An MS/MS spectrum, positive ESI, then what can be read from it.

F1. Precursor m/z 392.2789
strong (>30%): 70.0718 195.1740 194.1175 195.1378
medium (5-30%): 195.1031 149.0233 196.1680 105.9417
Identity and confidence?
Best ion formula, uncertain: C23H38NO4+.
Annotated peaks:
  149.0233 C8H5O3+
  194.1175 C11H16NO2+ loss of C12H22O2
  195.1378 C12H19O2+ loss of C11H19NO2
  195.1740 C13H23O+ loss of C10H15NO3
